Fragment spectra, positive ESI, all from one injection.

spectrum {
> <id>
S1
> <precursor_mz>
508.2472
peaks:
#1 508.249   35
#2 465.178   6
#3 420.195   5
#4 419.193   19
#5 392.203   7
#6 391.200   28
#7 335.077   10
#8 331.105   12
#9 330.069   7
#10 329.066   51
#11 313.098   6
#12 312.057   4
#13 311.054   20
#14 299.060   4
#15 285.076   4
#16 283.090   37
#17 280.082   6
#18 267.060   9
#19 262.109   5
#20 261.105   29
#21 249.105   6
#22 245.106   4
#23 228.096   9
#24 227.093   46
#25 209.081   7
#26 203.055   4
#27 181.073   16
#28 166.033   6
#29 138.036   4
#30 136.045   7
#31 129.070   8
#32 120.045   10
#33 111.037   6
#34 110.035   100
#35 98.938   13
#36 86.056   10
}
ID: Small ions: 129.070 C10H9+, 110.035 C4H4N3O+. RT 1.5 min.

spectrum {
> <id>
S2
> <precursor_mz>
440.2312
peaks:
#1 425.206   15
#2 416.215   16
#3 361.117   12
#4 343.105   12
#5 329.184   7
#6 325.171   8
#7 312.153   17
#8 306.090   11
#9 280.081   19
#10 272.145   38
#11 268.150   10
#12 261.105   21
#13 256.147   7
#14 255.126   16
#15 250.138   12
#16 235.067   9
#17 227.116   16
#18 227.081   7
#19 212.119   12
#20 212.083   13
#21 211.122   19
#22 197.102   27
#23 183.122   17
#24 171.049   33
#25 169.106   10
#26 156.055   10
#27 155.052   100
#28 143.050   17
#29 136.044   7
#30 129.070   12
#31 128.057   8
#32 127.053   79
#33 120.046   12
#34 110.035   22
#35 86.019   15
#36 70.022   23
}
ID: Small ions: 129.070 C10H9+, 110.035 C4H4N3O+. RT 1.6 min.

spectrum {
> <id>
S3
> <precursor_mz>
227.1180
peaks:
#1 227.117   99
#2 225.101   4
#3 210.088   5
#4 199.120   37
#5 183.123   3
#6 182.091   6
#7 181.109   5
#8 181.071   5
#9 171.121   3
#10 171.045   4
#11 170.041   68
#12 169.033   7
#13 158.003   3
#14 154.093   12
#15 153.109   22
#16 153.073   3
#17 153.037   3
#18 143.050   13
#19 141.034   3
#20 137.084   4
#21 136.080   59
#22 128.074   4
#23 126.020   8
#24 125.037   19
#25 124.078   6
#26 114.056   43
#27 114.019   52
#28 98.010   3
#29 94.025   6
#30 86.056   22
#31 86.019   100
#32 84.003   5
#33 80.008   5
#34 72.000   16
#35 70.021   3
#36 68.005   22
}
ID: Not annotated. RT 1.6 min.

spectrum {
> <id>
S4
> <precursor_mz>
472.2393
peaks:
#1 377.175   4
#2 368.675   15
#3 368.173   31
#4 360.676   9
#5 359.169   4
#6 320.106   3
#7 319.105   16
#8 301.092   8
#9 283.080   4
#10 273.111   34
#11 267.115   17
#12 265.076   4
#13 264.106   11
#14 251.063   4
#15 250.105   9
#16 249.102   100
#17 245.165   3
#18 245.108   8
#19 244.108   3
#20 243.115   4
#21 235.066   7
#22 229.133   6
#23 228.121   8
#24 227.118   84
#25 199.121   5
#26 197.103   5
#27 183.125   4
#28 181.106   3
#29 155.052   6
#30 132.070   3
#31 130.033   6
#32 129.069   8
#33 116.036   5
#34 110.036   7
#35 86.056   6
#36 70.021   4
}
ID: Small ions: 129.069 C10H9+. RT 1.7 min.

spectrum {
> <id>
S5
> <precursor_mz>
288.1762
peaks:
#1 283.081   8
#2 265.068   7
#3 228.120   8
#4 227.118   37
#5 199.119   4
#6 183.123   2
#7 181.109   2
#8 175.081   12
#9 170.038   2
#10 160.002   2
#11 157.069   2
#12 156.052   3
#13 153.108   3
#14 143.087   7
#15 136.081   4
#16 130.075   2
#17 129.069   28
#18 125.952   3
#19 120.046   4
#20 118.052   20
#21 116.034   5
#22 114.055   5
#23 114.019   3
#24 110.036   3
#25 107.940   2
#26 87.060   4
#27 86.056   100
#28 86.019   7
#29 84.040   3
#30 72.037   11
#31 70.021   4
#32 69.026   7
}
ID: Small ions: 129.069 C10H9+, 114.055 C5H8NO2+. RT 1.8 min.

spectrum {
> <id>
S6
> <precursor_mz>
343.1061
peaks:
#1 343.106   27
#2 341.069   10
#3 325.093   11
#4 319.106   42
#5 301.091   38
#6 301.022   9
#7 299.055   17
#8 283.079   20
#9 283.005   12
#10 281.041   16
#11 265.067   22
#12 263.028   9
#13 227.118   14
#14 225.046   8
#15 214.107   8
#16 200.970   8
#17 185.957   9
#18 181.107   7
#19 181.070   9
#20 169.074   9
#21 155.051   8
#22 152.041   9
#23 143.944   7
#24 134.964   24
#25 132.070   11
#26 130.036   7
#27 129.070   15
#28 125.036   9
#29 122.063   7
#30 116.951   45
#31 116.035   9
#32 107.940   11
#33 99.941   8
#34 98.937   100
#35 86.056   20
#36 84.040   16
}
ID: Small ions: 129.070 C10H9+, 116.035 C4H6NO3+. RT 2.0 min.

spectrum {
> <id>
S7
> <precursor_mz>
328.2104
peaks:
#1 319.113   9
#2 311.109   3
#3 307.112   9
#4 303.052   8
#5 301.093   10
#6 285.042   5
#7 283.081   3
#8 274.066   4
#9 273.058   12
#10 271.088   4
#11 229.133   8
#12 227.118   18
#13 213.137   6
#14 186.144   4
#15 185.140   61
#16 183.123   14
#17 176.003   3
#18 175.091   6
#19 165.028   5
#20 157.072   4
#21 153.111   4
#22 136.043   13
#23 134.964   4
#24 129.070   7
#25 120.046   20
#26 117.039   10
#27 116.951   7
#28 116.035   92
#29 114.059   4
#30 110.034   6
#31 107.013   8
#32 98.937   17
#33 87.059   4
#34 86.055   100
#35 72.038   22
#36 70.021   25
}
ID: Small ions: 129.070 C10H9+, 116.035 C4H6NO3+, 110.034 C4H4N3O+. RT 2.0 min.

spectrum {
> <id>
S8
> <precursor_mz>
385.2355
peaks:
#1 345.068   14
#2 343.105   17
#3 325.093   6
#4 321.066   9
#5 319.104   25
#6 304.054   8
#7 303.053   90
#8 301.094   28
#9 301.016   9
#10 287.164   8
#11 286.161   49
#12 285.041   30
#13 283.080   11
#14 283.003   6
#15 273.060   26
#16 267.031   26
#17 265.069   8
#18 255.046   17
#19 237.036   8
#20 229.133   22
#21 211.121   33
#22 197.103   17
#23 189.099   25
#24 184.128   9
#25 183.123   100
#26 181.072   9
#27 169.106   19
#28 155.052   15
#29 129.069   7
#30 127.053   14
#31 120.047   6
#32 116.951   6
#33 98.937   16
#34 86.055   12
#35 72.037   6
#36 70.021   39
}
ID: Small ions: 129.069 C10H9+. RT 2.1 min.

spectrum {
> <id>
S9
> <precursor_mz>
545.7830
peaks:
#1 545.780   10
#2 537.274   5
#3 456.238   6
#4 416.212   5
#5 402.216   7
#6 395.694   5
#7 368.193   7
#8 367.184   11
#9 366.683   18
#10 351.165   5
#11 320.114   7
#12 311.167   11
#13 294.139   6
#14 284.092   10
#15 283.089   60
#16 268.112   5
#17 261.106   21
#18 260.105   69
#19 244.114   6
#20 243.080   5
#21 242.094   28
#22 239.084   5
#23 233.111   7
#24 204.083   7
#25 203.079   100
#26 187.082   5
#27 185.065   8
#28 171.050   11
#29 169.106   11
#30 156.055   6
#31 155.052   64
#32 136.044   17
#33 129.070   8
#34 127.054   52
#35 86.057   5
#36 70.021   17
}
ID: Small ions: 129.070 C10H9+, 127.054 C10H7+. RT 2.3 min.

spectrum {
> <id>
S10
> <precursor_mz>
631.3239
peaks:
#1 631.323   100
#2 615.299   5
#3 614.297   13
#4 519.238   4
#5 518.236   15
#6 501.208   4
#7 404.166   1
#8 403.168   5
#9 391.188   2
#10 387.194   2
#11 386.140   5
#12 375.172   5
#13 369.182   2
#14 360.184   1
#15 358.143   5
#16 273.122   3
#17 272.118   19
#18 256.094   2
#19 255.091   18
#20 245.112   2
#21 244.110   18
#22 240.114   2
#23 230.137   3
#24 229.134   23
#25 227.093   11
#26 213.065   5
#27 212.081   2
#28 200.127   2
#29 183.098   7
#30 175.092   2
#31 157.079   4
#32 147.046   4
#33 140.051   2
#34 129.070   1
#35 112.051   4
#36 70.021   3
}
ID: Mass differences fit NH3 to 614.297. Small ions: 129.070 C10H9+. RT 2.5 min.

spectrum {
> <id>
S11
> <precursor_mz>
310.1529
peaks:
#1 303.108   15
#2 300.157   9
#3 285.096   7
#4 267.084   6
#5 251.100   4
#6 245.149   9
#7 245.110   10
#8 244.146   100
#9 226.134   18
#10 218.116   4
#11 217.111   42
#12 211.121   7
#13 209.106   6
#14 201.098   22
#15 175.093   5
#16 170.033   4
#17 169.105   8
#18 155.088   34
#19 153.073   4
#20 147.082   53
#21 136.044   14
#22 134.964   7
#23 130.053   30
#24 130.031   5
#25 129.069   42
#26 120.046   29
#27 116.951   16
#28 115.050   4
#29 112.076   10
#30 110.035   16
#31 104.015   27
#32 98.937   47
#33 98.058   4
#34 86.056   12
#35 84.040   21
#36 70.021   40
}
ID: Small ions: 129.069 C10H9+, 112.076 C6H10NO+. RT 2.7 min.

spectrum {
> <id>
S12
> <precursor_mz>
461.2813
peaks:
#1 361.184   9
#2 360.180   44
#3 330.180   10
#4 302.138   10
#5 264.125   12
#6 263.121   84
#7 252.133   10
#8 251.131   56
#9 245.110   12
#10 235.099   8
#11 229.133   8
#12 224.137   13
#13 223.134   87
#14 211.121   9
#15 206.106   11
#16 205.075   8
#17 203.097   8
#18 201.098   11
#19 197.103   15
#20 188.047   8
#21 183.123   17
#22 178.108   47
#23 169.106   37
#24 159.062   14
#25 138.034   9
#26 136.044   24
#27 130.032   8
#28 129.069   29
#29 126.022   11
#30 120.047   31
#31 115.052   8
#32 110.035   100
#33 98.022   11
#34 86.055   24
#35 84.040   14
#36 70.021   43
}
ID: Small ions: 129.069 C10H9+. RT 2.9 min.

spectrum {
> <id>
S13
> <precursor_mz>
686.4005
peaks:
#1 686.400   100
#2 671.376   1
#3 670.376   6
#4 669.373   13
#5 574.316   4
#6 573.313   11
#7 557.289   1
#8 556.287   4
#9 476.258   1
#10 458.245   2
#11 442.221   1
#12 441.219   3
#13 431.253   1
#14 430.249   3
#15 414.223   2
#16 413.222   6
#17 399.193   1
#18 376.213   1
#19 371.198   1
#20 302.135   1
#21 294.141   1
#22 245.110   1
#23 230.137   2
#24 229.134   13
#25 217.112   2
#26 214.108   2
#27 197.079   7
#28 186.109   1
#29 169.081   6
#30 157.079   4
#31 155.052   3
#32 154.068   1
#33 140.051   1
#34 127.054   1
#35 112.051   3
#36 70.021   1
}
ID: Mass differences fit NH3 to 669.373. Small ions: 127.054 C10H7+. RT 3.0 min.

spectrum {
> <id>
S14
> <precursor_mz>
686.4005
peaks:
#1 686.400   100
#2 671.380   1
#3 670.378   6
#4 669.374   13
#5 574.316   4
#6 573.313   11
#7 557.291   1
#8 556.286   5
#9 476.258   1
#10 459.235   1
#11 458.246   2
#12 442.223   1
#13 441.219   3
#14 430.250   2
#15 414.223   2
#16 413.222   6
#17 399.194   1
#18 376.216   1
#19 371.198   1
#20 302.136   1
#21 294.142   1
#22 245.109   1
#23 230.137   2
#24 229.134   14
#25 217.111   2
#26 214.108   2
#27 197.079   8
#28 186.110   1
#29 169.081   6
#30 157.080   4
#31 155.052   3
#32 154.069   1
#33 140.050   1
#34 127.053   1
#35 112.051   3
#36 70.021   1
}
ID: Mass differences fit NH3 to 669.374. Small ions: 140.050 C10H6N+. RT 3.0 min.

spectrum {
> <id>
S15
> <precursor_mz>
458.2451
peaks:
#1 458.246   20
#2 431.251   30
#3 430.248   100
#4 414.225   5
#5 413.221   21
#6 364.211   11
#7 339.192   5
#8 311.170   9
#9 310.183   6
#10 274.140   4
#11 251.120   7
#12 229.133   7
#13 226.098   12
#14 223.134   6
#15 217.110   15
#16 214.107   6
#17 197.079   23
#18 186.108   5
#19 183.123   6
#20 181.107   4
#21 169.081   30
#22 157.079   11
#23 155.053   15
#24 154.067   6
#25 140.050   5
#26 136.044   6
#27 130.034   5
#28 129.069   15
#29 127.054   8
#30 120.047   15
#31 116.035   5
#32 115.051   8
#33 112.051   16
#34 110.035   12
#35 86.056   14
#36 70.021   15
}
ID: Mass differences fit CO to 430.248. Small ions: 140.050 C10H6N+, 129.069 C10H9+, 127.054 C10H7+, 110.035 C4H4N3O+. RT 3.0 min.

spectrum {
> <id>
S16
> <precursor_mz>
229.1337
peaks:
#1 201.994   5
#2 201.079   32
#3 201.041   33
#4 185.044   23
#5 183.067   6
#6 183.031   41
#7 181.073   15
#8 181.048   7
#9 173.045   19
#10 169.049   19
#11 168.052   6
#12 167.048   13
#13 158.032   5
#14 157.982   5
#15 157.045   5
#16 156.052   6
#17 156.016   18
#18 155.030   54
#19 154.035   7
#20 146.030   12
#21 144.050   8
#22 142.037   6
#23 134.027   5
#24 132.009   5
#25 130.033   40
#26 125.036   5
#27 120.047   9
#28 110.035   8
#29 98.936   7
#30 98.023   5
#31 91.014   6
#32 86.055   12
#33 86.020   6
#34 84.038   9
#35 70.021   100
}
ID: No confident match or formula. RT 3.0 min.

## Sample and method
Organism: Paenibacillus
MS platform: impact HD
Sample metadata: medium: BHI; material: bacterial culture extract; time: 96 h; treatment: no additive
Data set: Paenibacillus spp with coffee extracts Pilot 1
Keywords: Paenibacillus, Coffee
